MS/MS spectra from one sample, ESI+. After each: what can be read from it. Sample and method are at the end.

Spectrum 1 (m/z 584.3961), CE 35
(87.0436,0.157) <C4H7O2+>,(89.0592,1.000) <C4H9O2+>,(105.0694,0.332) <C8H9+>,(133.0853,0.600) <C6H13O3+>,(177.1112,0.237) <C8H17O4+>,(241.2152,0.377) <C15H29O2+>,(284.1879,0.856),(371.2270,0.396) <C16H35O9+>,(463.2681,0.207),(567.4458,0.176)
Ion formula probably C28H58NO11+. This spectrum alone may not be enough to confirm it. Confidence 0.58. The spectrum may be mixed. Retention time: 1.8 min.

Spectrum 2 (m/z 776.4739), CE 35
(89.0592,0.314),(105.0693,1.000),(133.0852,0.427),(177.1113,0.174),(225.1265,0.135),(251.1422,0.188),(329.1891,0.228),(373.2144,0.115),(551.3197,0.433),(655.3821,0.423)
Not annotated. Retention time: 1.7 min.

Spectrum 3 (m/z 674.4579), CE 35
(213.1114,0.586) <C11H17O4+>,(227.1270,0.688) <C12H19O4+>,(267.1219,0.969) <C14H19O5+>,(323.1844,1.000) <C18H27O5+>,(383.2063,0.739) <C23H29NO4+•>,(401.2165,0.610) <C20H33O8+>,(469.3514,0.527) <C27H49O6+>,(489.2473,0.429) <C27H37O8+ (loss of C12H27N)>,(527.2991,0.533),(639.4435,0.692) <C39H61NO6+•>
Ion formula C39H64NO8+; adduct and structure open. Class: Benzene and substituted derivatives. A better scan would help confirm this. Confidence 0.90. The spectrum may be mixed. Retention time: 1.7 min.

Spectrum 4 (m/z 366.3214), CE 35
(71.0852,0.679) <C5H11+>,(85.1008,0.466) <C6H13+>,(89.0593,0.797),(101.0593,0.532) <C5H9O2+>,(117.0904,0.434) <C6H13O2+>,(118.0316,0.516),(133.0856,0.550),(195.1221,1.000) <C8H19O5+ (loss of C11H25N)>,(197.9977,0.409),(349.2950,0.498)
Ion formula probably C19H44NO5+. A better scan would help confirm this. Confidence 0.82. Retention time: 1.8 min.

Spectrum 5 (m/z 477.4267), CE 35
(71.0461,0.236),(71.0852,0.427) <C5H11+>,(85.1007,0.278) <C6H13+>,(89.0593,1.000),(133.0855,0.368),(214.1278,0.234),(279.1477,0.241),(358.7292,0.256),(442.3245,0.339),(460.2823,0.413)
Ion formula probably C31H57O3+. A better scan would help confirm this. Confidence 0.71. Retention time: 1.7 min.

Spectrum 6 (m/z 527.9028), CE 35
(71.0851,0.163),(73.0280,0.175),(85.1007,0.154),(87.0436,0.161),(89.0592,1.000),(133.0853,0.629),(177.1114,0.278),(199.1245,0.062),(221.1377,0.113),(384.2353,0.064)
Not annotated. The spectrum may be mixed. Retention time: 1.8 min.

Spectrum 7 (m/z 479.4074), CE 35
(81.0691,0.458) <C6H9+>,(83.0850,0.625) <C6H11+>,(89.0593,1.000),(95.0851,0.432) <C7H11+>,(97.1005,0.632) <C7H13+>,(133.0853,0.550),(187.9252,0.383),(268.2696,0.409),(284.0801,0.434)
Ion formula probably C30H55O4+. A better scan would help confirm this. Confidence 0.69. The spectrum may be mixed. Retention time: 1.8 min.
Possible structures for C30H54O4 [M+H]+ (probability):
2-[2-(2-octadecoxyethoxy)ethoxy]ethoxybenzene, CCCCCCCCCCCCCCCCCCOCCOCCOCCOc1ccccc1 (11%)
none of these (89%)

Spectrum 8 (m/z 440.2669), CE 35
(71.0851,0.913) <C5H11+>,(89.0592,0.425) <C4H9O2+>,(99.0072,0.373) <C4H3O3+>,(101.0229,0.197) <C4H5O3+>,(133.0851,0.188) <C6H13O3+>,(180.9794,0.332) <C4H5O6S+>,(198.9899,1.000) <C4H7O7S+>,(240.1510,0.280),(241.1528,0.193),(423.3579,0.444)
[M+NH4]+ of C20H38O7S; best candidate, uncertain: Docusate, CCCCC(CC)COC(=O)CC(C(=O)OCC(CC)CCCC)S(=O)(=O)O. Confidence 0.55. Retention time: 1.8 min.
Possible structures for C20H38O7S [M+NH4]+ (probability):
Docusate, CCCCC(CC)COC(=O)CC(C(=O)OCC(CC)CCCC)S(=O)(=O)O (55%)
1,4-dioctoxy-1,4-dioxobutane-2-sulfonic acid, CCCCCCCCOC(=O)CC(C(=O)OCCCCCCCC)S(=O)(=O)O (10%)
1,4-di(octan-3-yloxy)-1,4-dioxobutane-2-sulfonic acid, CCCCCC(CC)OC(=O)CC(C(=O)OC(CC)CCCCC)S(=O)(=O)O (9%)
1,4-di(octan-2-yloxy)-1,4-dioxobutane-2-sulfonic acid, CCCCCCC(C)OC(=O)CC(C(=O)OC(C)CCCCCC)S(=O)(=O)O (5%)
4-hexadecoxy-4-oxo-2-sulfobutanoic acid, CCCCCCCCCCCCCCCCOC(=O)CC(C(=O)O)S(=O)(=O)O (4%)
none of these (17%)

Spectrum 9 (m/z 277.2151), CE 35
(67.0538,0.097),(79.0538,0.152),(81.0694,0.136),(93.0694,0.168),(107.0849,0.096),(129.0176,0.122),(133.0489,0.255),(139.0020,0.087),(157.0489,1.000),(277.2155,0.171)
Ion formula C18H29O2+; adduct and structure open. Much of the strong signal is not assigned to this ion. Retention time: 1.8 min.

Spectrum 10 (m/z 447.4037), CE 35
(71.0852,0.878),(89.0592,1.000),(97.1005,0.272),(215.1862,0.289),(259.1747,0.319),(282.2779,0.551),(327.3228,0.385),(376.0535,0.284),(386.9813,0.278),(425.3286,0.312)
Ion formula probably C26H55O5+. A better scan would help confirm this. Retention time: 1.7 min.

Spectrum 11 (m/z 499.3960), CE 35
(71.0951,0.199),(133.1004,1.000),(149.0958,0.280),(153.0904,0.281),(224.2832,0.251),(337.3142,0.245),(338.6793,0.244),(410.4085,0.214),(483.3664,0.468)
No annotation. Retention time: 1.7 min.

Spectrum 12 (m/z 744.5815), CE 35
(89.0591,1.000) <C4H9O2+>,(117.0902,0.147) <C6H13O2+>,(133.0851,0.954) <C6H13O3+>,(134.0885,0.174),(177.1112,0.375) <C8H17O4+>,(178.1145,0.132),(313.3089,0.171) <C20H41O2+>,(314.3120,0.201),(358.3387,0.136),(728.5573,0.979)
[M+NH4]+ of C38H78O12; a weak lead is CCCCCCCCCCCCCCCCOCCOCCOCCOCCOCCOCCOCCOCCOCCOCCOCCO or something close to it. Confidence 0.52. Retention time: 1.8 min.
Possible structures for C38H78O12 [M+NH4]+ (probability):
CCCCCCCCCCCCCCCCOCCOCCOCCOCCOCCOCCOCCOCCOCCOCCOCCO (30%)
none of these (70%)

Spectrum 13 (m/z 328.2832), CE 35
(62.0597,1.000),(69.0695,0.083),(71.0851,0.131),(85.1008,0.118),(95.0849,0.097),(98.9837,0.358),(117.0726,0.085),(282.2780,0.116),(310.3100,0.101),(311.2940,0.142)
No annotation. The spectrum may be mixed. Retention time: 1.8 min.

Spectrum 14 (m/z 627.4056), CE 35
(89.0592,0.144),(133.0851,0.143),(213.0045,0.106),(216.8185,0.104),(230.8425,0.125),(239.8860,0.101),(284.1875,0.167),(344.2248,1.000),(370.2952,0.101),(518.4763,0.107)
Not annotated. Retention time: 1.8 min.

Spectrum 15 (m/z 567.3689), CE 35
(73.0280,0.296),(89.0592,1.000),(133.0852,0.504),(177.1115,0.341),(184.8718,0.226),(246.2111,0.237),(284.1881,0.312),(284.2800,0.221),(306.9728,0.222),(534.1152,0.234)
No annotation. Retention time: 1.8 min.

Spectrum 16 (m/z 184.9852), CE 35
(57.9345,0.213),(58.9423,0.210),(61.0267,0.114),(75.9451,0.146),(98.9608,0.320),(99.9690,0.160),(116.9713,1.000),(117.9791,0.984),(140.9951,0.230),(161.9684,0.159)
Reads as inorganic or metal-containing ion. Confidence 0.80. Retention time: 1.7 min.

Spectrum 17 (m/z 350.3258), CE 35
(67.0538,0.372) <C5H7+>,(69.0695,0.279) <C5H9+>,(71.0851,0.182) <C5H11+>,(81.0694,0.619) <C6H9+>,(83.0851,0.179) <C6H11+>,(93.0693,0.146) <C7H9+>,(95.0850,0.701) <C7H11+>,(109.1006,0.337) <C8H13+>,(317.2830,0.199),(335.2933,1.000)
Ion formula C19H44NO4+; adduct and structure open. Class: Organooxygen compounds. This ion alone may not settle the call. Confidence 0.94. Retention time: 1.7 min.

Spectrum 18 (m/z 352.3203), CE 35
(67.0538,0.526) <C5H7+>,(69.0695,0.475) <C5H9+>,(71.0851,0.693) <C5H11+>,(81.0694,0.779) <C6H9+>,(89.0592,0.869),(95.0850,0.745) <C7H11+>,(109.1006,0.481) <C8H13+>,(133.0853,0.522),(195.1219,0.976),(335.2935,1.000) <C22H39O2+ (loss of NH3)>
Likely formula C22H38O2 ([M+NH4]+, ion C22H42NO2+). Confidence 0.73. The spectrum may be mixed. Retention time: 1.8 min.

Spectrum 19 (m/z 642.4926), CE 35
(81.0694,0.117) <C6H9+>,(85.1007,0.206) <C6H13+>,(87.0436,0.128) <C4H7O2+>,(89.0592,1.000),(90.0625,0.097),(133.0853,0.507),(177.1115,0.211),(277.2151,0.120) <C18H29O2+>,(279.2312,0.151) <C18H31O2+>,(625.5128,0.542)
Ion formula probably C36H68NO8+. A better scan would help confirm this. Confidence 0.88. The spectrum may be mixed. Retention time: 1.8 min.

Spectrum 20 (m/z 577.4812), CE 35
(73.0280,0.217) <C3H5O2+>,(73.0645,0.141) <C4H9O+>,(85.1006,0.119) <C6H13+>,(85.9632,0.124),(87.0436,0.334) <C4H7O2+>,(89.0592,1.000),(133.0854,0.539),(177.1115,0.252),(221.1381,0.178),(574.3121,0.142)
Ion formula probably C36H65O5+. A better scan would help confirm this. Confidence 0.81. The spectrum may be mixed. Retention time: 1.7 min.

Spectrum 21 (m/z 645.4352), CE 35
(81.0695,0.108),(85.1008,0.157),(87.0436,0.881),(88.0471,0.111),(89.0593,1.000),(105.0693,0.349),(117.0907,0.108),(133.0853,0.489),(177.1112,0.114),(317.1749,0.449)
Not annotated. Retention time: 1.8 min.

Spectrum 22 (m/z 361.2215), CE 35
(71.0851,0.384) <C5H11+>,(85.1007,0.247) <C6H13+>,(88.0211,0.479),(89.0591,0.083) <C4H9O2+>,(116.0523,1.000),(118.0479,0.085),(129.0176,0.892) <C5H5O4+>,(139.0019,0.079),(185.0800,0.374) <C9H13O4+ (loss of C9H20O3)>,(231.9699,0.180)
Ion formula C18H33O7+; adduct and structure open. Confidence 0.96. The spectrum may be mixed. Retention time: 1.7 min.

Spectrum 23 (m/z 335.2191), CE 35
(81.0694,0.154) <C6H9+>,(95.0849,0.136) <C7H11+>,(105.0695,0.214) <C8H9+>,(117.0692,0.094) <C9H9+>,(151.1111,0.108) <C10H15O+ (loss of C10H16O3)>,(221.8166,0.084),(299.1993,0.187) <C20H27O2+ (loss of 2 H2O)>,(308.3455,0.088),(317.2103,0.223) <C20H29O3+ (loss of H2O)>,(335.2183,1.000) <precursor>
Likely formula C20H30O4 ([M+H]+, ion C20H31O4+). A better scan would help confirm this. Confidence 0.75. Retention time: 1.9 min.

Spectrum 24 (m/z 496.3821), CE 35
(71.0851,0.461) <C5H11+>,(73.0281,0.146) <C3H5O2+>,(85.1008,0.245) <C6H13+>,(87.0436,0.119) <C4H7O2+>,(89.0592,1.000) <C4H9O2+>,(133.0854,0.363) <C6H13O3+>,(177.1117,0.133) <C8H17O4+>,(283.1742,0.449) <C12H27O7+>,(479.4236,0.129),(496.3761,0.117) <precursor>
Likely formula C25H50O8 ([M+NH4]+, ion C25H54NO8+). Confidence 0.86. The spectrum may be mixed. Retention time: 1.7 min.
Possible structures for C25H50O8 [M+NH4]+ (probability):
CCCCCCCCCCCCC(=O)OCCOCCOCCOCCOCCOCCO (in silico) (16%)
CCCCCCCCCCCCOCCOCCOCCOCCOCCOCCC(=O)O (7%)
none of these (77%)

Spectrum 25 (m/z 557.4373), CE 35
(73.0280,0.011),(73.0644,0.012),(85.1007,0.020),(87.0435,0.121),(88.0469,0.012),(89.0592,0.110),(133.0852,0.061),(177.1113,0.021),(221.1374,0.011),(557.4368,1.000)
Candidate ion formulas, none certain: C32H61O7+, score 0.13. The spectrum may be mixed. Retention time: 1.7 min.

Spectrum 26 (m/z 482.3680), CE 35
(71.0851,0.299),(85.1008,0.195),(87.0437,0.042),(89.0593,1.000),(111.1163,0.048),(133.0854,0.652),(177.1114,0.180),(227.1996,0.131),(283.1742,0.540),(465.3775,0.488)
Not annotated. The spectrum may be mixed. Retention time: 1.8 min.

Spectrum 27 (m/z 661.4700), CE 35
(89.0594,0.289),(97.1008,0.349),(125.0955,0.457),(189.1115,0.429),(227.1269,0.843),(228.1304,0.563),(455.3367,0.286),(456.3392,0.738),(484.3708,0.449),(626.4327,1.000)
Precursor loses H2O + NH3 to 626.4327. Retention time: 1.8 min.

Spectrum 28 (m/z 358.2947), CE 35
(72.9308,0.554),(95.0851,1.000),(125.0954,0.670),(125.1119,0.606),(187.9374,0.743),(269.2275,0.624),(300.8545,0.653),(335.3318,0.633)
Ion formula probably C20H40NO4+. Much of the strong signal is not assigned to this ion. The spectrum may be mixed. Retention time: 1.8 min.

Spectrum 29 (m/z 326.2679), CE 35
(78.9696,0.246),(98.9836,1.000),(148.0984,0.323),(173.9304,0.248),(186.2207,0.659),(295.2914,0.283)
Ion formula probably C19H36NO3+. A better scan would help confirm this. The spectrum may be mixed. Retention time: 1.9 min.

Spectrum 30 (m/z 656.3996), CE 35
(85.1007,0.178) <C6H13+>,(89.0592,1.000) <C4H9O2+>,(97.1006,0.108) <C7H13+>,(105.0694,0.164) <C8H9+>,(121.0642,0.154) <C8H9O+>,(133.0853,0.661) <C6H13O3+>,(177.1114,0.244) <C8H17O4+>,(277.2153,0.178) <C18H29O2+>,(295.2252,0.122) <C18H31O3+>,(639.5029,0.477)
Likely formula C34H54O11 ([M+NH4]+, ion C34H58NO11+). A better scan would help confirm this. Confidence 0.91. The spectrum may be mixed. Retention time: 1.8 min.
Possible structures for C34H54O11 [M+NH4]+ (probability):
CC(c1ccccc1)c1ccc(OCCOCCOCCOCCOCCOCCOCCOCCOCCOCCO)cc1 (in silico) (7%)
CC(c1ccccc1)c1ccccc1OCCOCCOCCOCCOCCOCCOCCOCCOCCOCCO (in silico) (3%)
none of these (90%)

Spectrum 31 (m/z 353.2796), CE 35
(67.0539,0.425) <C5H7+>,(71.0852,0.289) <C5H11+>,(81.0694,0.669) <C6H9+>,(82.0730,0.252),(95.0851,0.728) <C7H11+>,(109.1008,0.399) <C8H13+>,(159.1159,0.297) <C12H15+ (loss of C8H22N2O3)>,(211.1073,0.760) <C10H15N2O3+ (loss of C10H22)>,(318.2847,0.278),(336.2973,1.000)
Ion formula probably C20H37N2O3+. A better scan would help confirm this. Confidence 0.81. Retention time: 1.8 min.

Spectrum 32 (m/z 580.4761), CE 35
(85.1008,0.501) <C6H13+>,(87.0438,0.275) <C4H7O2+>,(89.0592,1.000),(103.0750,0.200) <C5H11O2+>,(117.0904,0.291) <C6H13O2+>,(133.0853,0.475),(255.2311,0.264) <C16H31O2+>,(313.3088,0.274) <C20H41O2+>,(371.3513,0.256) <C23H47O3+>,(580.4749,0.260) <precursor>
Ion formula probably C31H66NO8+. Confidence 0.87. The spectrum may be mixed. Retention time: 1.7 min.
Possible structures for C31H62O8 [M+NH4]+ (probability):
CCCCCCCCCCCCCCCCOCCOCCOCCOCCOCCOCCOCC1CO1 (in silico) (8%)
CCCCCCCCCCCCCCCCOCCOCCOCC1COCCOCCOCCOCCO1 (in silico) (7%)
none of these (85%)

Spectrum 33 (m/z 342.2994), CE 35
(67.0539,0.214) <C5H7+>,(69.0696,0.337) <C5H9+>,(81.0695,0.309) <C6H9+>,(93.0693,0.243) <C7H9+>,(95.0850,0.333) <C7H11+>,(123.1163,0.188) <C9H15+>,(135.1161,0.288) <C10H15+>,(153.1269,0.202) <C10H17O+ (loss of C10H23NO2)>,(183.1371,0.285) <C11H19O2+ (loss of C9H21NO)>,(279.2310,1.000) <C18H31O2+ (loss of C2H9NO)>
Likely formula C20H36O3 ([M+NH4]+, ion C20H40NO3+). Confidence 0.78. Retention time: 1.8 min.

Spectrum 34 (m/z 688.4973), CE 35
(83.0852,0.109) <C6H11+>,(97.1008,0.341) <C7H13+>,(125.0957,0.432) <C8H13O+>,(171.1010,0.172) <C9H15O3+>,(189.1115,0.343) <C9H17O4+>,(227.1271,1.000) <C12H19O4+>,(397.2214,0.642),(415.2318,0.525) <C21H35O8+>,(483.3666,0.667) <C28H51O6+>,(653.4600,0.695) <C37H65O9+ (loss of H2O + NH3)>
Ion formula probably C37H70NO10+. Retention time: 1.7 min.

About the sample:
Source: Homo sapiens
Instrument: Obitrap ID-X Tribrid
Study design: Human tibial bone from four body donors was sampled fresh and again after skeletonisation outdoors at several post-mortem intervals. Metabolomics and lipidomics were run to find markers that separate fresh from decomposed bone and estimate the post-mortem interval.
Clinical group: deceased body donor
Material: tibial bone
Method: HILIC, positive ESI, metabolomics
Time: 2-10 days (fresh, pre-placement)
Decomposition stage: Fresh
Data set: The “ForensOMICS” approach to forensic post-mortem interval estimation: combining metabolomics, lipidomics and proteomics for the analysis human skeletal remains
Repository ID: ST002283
